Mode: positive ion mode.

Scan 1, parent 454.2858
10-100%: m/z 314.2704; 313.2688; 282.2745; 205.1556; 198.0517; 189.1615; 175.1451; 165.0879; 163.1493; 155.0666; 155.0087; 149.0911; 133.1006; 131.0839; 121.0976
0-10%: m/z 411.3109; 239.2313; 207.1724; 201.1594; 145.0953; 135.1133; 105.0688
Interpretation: Precursor loses C2H8NO4P to 313.2688. Small ions: 163.1493 C12H19+, 145.0953 C6H13N2O2+. Eluted at 544 s.

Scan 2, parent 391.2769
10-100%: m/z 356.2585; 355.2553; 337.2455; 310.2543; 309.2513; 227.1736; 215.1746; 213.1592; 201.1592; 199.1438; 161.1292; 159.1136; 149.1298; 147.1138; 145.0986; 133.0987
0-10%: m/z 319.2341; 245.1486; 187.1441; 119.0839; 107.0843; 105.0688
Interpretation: Precursor loses 2 H2O to 355.2553, 3 H2O to 337.2455. Ranked ion formulas (unconfirmed): C19H39N2O6+, score 0.14. Eluted at 472 s.

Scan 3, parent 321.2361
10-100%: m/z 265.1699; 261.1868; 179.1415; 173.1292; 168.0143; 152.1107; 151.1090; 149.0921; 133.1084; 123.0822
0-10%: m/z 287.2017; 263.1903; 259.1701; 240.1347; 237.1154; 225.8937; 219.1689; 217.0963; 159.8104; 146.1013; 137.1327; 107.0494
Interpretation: No annotation. Eluted at 566 s.

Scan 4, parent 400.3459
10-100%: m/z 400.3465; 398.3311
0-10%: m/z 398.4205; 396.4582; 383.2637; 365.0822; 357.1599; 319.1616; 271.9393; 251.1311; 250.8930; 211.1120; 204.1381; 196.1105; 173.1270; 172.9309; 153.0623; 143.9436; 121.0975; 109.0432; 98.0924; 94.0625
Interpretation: Ranked ion formulas (unconfirmed): C23H46NO4+, score 0.10. Eluted at 400 s.

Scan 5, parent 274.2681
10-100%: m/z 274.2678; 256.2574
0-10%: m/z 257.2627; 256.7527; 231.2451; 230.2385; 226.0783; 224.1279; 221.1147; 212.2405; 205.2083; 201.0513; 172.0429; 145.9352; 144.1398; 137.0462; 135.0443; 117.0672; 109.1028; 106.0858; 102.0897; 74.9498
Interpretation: Precursor loses H2O to 256.2574. Eluted at 420 s.

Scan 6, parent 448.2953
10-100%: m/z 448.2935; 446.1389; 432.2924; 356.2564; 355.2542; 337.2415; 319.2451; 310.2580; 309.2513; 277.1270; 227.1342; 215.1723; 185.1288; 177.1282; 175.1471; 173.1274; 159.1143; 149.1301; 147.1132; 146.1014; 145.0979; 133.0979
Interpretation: Not annotated. Eluted at 416 s.

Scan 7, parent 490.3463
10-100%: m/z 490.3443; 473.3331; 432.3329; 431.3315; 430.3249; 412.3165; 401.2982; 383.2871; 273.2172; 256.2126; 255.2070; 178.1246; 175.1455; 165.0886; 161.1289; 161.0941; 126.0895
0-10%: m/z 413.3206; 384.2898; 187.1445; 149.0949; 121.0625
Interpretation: Precursor loses C2H4O2 to 430.3249. Ion formula probably C29H48NO5+. A better scan would help confirm this. Much of the strong signal is not assigned to this ion. Eluted at 406 s.

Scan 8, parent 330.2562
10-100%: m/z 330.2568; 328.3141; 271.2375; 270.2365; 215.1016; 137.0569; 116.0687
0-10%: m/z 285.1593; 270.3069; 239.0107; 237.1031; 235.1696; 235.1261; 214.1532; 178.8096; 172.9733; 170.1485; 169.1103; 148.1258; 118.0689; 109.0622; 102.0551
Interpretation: Precursor loses C2H4O2 to 270.2365. Small ions: 116.0687 C5H10NO2+, 102.0551 C4H8NO2+. Eluted at 440 s.

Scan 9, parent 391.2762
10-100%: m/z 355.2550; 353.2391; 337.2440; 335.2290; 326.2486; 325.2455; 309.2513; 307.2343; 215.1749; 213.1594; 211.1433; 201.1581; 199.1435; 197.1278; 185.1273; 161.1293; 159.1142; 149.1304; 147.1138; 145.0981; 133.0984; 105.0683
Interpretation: Precursor loses 2 H2O to 355.2550, 3 H2O to 337.2440. Eluted at 482 s.

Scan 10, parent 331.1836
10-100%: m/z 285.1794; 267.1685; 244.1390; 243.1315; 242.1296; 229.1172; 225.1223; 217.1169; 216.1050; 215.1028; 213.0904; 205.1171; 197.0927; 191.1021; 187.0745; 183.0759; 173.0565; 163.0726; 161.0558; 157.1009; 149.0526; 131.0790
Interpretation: Precursor loses CH2O2 to 285.1794, CH2O2 + H2O to 267.1685. Ranked ion formulas (unconfirmed): C15H27N2O6+, score 0.47. Eluted at 518 s.

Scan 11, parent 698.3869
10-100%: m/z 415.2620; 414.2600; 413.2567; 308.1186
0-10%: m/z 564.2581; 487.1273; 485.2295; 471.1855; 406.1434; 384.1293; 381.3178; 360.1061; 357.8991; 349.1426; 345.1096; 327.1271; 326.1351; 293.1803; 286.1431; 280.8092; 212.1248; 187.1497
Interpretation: No confident match or formula. Eluted at 458 s.

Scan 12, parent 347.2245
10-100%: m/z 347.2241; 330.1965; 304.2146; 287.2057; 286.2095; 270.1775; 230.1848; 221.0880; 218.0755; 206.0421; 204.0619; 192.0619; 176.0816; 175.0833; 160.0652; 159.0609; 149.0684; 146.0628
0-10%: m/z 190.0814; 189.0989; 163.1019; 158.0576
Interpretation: Precursor loses NH3 to 330.1965, C2H4O2 to 287.2057. Eluted at 426 s.

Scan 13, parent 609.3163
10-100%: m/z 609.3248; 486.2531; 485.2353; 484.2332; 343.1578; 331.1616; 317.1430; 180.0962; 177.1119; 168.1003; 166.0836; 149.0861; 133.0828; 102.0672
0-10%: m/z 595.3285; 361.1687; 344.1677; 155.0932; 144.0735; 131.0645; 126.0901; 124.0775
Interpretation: Small ions: 124.0775 C7H10NO+. Eluted at 405 s.

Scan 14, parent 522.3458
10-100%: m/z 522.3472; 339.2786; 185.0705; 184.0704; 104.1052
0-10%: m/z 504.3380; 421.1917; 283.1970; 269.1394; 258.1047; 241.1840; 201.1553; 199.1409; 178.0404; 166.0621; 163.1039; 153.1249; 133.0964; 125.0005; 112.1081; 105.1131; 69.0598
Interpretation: Small ions: 104.1052 C5H14NO+. Eluted at 566 s.

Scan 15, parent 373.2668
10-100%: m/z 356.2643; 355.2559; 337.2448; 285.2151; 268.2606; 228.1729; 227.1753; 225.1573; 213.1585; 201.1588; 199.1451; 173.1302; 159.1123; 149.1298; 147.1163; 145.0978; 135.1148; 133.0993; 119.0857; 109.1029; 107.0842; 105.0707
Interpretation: Precursor loses H2O to 355.2559, 2 H2O to 337.2448. Small ions: 109.1029 C8H13+. Ranked ion formulas (unconfirmed): C19H37N2O5+, score 0.62. If right, neutral C19H36N2O5, [M+H]+. Eluted at 486 s.

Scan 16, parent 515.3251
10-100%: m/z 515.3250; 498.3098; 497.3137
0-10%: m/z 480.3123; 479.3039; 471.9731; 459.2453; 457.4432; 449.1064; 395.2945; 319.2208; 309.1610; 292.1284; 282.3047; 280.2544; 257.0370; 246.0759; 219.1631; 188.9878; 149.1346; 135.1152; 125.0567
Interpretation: Precursor loses H2O to 497.3137, 2 H2O to 479.3039. Eluted at 560 s.

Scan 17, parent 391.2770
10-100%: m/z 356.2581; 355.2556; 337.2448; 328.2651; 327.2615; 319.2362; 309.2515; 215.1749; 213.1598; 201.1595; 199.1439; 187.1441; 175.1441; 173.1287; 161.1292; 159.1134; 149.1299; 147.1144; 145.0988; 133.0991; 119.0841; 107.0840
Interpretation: Precursor loses 2 H2O to 355.2556, 3 H2O to 337.2448, CH2O2 + H2O to 327.2615. Ranked ion formulas (unconfirmed): C19H39N2O6+, score 0.31. Eluted at 453 s.

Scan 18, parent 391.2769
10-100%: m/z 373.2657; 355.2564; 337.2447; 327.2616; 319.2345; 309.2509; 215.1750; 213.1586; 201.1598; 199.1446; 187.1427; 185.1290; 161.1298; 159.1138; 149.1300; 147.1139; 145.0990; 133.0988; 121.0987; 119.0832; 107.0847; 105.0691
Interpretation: Precursor loses H2O to 373.2657, 2 H2O to 355.2564, 3 H2O to 337.2447, CH2O2 + H2O to 327.2616. Ranked ion formulas (unconfirmed): C19H39N2O6+, score 0.22. Eluted at 454 s.

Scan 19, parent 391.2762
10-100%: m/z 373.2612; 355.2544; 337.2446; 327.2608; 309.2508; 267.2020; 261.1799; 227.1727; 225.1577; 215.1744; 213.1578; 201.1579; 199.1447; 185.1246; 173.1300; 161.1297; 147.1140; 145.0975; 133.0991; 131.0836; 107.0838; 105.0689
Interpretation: Precursor loses 2 H2O to 355.2544, 3 H2O to 337.2446, CH2O2 + H2O to 327.2608. Eluted at 443 s.

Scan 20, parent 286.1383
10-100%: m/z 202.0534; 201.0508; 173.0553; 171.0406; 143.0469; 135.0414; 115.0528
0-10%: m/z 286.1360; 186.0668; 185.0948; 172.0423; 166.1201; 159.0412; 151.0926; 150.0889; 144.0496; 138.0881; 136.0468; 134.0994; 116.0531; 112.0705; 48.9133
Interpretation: Ranked ion formulas (unconfirmed): C12H20N3O5+, score 0.12. Eluted at 455 s.

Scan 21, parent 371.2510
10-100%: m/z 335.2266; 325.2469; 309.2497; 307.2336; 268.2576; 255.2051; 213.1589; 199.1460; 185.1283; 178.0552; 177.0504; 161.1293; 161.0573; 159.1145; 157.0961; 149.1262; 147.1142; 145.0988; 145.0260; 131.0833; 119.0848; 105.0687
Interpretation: Precursor loses CH2O2 to 325.2469, CH2O2 + H2O to 307.2336. Eluted at 481 s.

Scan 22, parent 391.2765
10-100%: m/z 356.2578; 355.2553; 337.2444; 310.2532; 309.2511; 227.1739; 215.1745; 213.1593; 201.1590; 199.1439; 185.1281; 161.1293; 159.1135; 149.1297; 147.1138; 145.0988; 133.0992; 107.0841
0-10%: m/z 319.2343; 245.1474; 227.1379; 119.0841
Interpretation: Precursor loses 2 H2O to 355.2553, 3 H2O to 337.2444. Ranked ion formulas (unconfirmed): C19H39N2O6+, score 0.17. Eluted at 473 s.

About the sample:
Species: Homo sapiens
Instrument: maXis
Study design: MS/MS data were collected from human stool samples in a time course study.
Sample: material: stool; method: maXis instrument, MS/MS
Data set: Human Stool Study from Human Stool
